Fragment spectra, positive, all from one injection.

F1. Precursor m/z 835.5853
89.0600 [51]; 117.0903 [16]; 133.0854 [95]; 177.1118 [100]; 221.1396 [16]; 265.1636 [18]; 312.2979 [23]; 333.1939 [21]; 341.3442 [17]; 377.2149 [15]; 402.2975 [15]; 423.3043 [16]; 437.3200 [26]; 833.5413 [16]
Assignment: Fragments with one fitting formula: 89.0600 C4H9O2+. RT = 7.9 min

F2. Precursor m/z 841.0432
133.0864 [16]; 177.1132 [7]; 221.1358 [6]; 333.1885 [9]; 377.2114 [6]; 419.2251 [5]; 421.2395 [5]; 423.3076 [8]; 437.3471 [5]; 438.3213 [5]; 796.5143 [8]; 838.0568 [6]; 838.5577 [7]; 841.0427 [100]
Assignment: Fragments with one fitting formula: 133.0864 C6H13O3+. RT = 7.9 min

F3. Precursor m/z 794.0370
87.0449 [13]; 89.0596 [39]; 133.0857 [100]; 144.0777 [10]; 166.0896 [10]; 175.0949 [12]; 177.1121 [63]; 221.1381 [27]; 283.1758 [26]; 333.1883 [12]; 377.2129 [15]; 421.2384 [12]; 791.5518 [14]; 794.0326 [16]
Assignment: Fragments with one fitting formula: 89.0596 C4H9O2+, 87.0449 C4H7O2+. RT = 8.0 min

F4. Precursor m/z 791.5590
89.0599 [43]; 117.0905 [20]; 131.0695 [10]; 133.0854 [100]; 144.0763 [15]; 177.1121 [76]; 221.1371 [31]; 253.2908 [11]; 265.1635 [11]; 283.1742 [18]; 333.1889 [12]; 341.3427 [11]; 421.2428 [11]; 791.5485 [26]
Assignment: Fragments with one fitting formula: 144.0763 C5H10N3O2+, 89.0599 C4H9O2+. RT = 8.0 min

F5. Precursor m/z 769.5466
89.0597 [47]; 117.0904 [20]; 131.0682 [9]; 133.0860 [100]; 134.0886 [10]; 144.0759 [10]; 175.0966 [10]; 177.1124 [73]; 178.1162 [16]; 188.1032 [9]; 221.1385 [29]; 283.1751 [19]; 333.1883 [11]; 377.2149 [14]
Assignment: Fragments with one fitting formula: 144.0759 C5H10N3O2+, 89.0597 C4H9O2+. RT = 8.0 min

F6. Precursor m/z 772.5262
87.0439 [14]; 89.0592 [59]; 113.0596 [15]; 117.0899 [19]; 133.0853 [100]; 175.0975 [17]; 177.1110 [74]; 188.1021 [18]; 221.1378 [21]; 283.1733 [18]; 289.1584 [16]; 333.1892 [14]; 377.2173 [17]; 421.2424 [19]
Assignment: Fragments with one fitting formula: 89.0592 C4H9O2+, 87.0439 C4H7O2+. RT = 8.0 min

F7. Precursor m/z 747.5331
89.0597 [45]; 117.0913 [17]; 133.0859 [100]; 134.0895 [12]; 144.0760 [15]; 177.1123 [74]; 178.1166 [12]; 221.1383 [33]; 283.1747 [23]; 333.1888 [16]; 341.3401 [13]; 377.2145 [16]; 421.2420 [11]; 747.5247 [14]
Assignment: Fragments with one fitting formula: 144.0760 C5H10N3O2+, 89.0597 C4H9O2+. RT = 8.0 min

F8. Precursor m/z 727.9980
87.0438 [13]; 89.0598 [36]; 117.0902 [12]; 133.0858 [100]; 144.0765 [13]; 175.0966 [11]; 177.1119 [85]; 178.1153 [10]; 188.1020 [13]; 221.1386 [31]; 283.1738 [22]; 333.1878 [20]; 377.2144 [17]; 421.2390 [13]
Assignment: Fragments with one fitting formula: 144.0765 C5H10N3O2+, 89.0598 C4H9O2+, 87.0438 C4H7O2+. RT = 8.0 min

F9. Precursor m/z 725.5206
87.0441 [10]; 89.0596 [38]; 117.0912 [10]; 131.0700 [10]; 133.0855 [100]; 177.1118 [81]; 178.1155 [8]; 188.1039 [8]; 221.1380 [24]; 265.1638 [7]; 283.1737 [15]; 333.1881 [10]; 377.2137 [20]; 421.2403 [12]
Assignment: Fragments with one fitting formula: 89.0596 C4H9O2+, 87.0441 C4H7O2+. RT = 8.0 min

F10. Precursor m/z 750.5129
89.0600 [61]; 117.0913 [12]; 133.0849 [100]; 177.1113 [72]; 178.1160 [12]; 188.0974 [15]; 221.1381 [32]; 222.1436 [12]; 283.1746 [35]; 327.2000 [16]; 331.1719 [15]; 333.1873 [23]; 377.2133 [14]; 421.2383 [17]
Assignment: Fragments with one fitting formula: 117.0913 C6H13O2+, 89.0600 C4H9O2+. RT = 8.0 min

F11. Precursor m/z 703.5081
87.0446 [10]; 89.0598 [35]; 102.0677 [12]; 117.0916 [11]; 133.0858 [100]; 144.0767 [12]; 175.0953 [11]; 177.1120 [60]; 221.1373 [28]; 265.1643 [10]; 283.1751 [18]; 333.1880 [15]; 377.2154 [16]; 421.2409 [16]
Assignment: Fragments with one fitting formula: 117.0916 C6H13O2+, 89.0598 C4H9O2+, 87.0446 C4H7O2+. RT = 8.0 min

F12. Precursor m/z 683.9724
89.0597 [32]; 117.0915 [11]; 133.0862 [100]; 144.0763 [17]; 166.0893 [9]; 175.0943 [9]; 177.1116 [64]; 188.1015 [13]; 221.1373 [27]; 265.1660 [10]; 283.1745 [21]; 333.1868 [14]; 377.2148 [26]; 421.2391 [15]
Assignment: Fragments with one fitting formula: 144.0763 C5H10N3O2+, 117.0915 C6H13O2+, 89.0597 C4H9O2+. RT = 8.1 min

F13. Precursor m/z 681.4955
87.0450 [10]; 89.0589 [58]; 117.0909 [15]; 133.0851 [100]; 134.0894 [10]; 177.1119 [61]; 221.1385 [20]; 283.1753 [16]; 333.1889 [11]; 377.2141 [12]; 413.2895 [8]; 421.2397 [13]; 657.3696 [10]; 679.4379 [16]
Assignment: Fragments with one fitting formula: 89.0589 C4H9O2+, 87.0450 C4H7O2+. RT = 8.1 min

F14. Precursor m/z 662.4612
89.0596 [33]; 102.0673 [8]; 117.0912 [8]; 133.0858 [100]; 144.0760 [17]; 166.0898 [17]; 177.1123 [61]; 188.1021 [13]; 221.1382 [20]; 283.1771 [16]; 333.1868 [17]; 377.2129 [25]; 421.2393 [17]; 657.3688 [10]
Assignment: Fragments with one fitting formula: 144.0760 C5H10N3O2+, 89.0596 C4H9O2+. RT = 8.1 min

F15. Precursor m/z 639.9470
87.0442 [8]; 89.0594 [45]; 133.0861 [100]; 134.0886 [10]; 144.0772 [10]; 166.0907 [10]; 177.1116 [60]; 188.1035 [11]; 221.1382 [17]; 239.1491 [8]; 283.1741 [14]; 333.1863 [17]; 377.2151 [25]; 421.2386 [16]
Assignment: Fragments with one fitting formula: 89.0594 C4H9O2+, 87.0442 C4H7O2+. RT = 8.1 min

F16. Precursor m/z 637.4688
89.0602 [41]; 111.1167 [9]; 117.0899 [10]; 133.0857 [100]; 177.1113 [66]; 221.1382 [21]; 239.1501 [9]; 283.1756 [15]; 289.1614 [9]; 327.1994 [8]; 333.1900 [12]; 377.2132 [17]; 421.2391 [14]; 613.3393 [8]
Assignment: Fragments with one fitting formula: 111.1167 C8H15+, 89.0602 C4H9O2+. RT = 8.1 min

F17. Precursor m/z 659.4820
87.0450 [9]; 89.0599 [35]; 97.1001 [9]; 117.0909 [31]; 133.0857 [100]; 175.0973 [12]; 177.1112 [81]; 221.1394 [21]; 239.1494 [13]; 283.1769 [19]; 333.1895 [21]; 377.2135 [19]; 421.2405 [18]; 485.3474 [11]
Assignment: Fragments with one fitting formula: 89.0599 C4H9O2+, 87.0450 C4H7O2+. RT = 8.1 min

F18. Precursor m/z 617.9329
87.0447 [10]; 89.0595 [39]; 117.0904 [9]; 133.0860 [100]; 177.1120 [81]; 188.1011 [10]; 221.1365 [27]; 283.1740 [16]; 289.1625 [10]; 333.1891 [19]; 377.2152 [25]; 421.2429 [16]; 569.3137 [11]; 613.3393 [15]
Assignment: Fragments with one fitting formula: 89.0595 C4H9O2+, 87.0447 C4H7O2+. RT = 8.1 min

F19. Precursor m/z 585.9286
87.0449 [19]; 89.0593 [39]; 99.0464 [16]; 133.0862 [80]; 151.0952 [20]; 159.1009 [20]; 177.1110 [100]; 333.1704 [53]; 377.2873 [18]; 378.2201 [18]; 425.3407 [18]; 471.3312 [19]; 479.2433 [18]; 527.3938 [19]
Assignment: Fragments with one fitting formula: 89.0593 C4H9O2+, 87.0449 C4H7O2+. RT = 8.1 min

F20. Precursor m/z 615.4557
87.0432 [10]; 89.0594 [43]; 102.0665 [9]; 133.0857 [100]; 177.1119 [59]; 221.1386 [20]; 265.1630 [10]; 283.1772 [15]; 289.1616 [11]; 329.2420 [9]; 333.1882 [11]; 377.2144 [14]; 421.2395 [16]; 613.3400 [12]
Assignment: Fragments with one fitting formula: 89.0594 C4H9O2+, 87.0432 C4H7O2+. RT = 8.1 min

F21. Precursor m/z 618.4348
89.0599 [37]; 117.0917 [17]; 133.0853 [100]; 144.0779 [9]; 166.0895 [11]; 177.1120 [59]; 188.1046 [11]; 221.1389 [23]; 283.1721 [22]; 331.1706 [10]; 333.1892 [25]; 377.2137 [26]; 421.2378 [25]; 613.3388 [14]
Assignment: Fragments with one fitting formula: 117.0917 C6H13O2+, 89.0599 C4H9O2+. RT = 8.1 min

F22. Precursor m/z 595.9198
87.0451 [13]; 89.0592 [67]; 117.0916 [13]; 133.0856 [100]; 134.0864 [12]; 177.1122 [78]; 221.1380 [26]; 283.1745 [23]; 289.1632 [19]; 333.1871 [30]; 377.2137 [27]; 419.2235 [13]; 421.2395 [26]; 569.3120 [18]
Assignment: Fragments with one fitting formula: 117.0916 C6H13O2+, 89.0592 C4H9O2+, 87.0451 C4H7O2+. RT = 8.2 min

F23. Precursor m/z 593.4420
89.0591 [58]; 90.0640 [13]; 117.0896 [13]; 133.0851 [100]; 177.1116 [84]; 178.1160 [13]; 221.1377 [25]; 265.1666 [12]; 283.1754 [16] C12H27O7+; 333.1890 [13] C16H29O7+; 377.2148 [23]; 419.2217 [13]; 421.2409 [24]; 591.4202 [12]
Assignment: Best ion formula, uncertain: C35H61O7+. A better scan would help confirm this. RT = 8.2 min

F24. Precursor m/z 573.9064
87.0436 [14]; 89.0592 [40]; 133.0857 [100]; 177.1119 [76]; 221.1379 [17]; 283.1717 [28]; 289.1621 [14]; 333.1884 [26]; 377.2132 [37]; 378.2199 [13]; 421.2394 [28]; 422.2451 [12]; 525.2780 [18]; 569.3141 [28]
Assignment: Fragments with one fitting formula: 89.0592 C4H9O2+, 87.0436 C4H7O2+. RT = 8.2 min

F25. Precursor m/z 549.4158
87.0435 [9] C4H7O2+; 89.0599 [53]; 117.0909 [9] C6H13O2+; 133.0855 [100]; 134.0895 [8]; 175.0988 [8]; 177.1117 [62]; 221.1373 [18]; 283.1744 [17]; 333.1892 [15]; 377.2140 [28]; 419.2222 [8]; 421.2390 [11]; 525.2855 [15]
Assignment: Best ion formula, uncertain: C33H57O6+. A better scan would help confirm this. RT = 8.2 min

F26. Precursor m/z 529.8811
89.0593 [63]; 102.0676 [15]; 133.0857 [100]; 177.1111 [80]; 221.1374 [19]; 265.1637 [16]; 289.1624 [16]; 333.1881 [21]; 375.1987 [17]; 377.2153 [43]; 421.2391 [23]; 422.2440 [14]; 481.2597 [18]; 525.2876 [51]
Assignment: Fragments with one fitting formula: 89.0593 C4H9O2+. RT = 8.2 min

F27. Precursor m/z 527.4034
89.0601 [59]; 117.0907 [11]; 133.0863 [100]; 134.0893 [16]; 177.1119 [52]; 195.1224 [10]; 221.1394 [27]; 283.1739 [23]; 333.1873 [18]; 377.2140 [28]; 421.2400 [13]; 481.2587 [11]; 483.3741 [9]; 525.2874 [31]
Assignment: Fragments with one fitting formula: 133.0863 C6H13O3+, 89.0601 C4H9O2+. RT = 8.2 min

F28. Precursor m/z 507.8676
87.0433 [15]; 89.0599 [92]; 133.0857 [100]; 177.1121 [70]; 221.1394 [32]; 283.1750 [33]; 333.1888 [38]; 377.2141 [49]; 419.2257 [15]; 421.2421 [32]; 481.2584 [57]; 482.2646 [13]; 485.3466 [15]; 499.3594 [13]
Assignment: Fragments with one fitting formula: 89.0599 C4H9O2+, 87.0433 C4H7O2+. RT = 8.2 min

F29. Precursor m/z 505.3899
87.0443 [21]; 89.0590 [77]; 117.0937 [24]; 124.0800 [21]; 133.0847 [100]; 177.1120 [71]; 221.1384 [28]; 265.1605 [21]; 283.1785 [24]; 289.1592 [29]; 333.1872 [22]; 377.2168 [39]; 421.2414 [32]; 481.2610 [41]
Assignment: Fragments with one fitting formula: 89.0590 C4H9O2+, 87.0443 C4H7O2+. RT = 8.2 min

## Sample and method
Species: Homo sapiens
Acquired on: maXis
Run details: treatment: immunosuppressant therapy after organ transplant; time: lab visit; material: hand skin swab; clinical group: transplant recipients, chronic illness; side: Right; extract: methanol 100%; method: reverse phase C18, ESI positive, maXis Impact HD
Dataset: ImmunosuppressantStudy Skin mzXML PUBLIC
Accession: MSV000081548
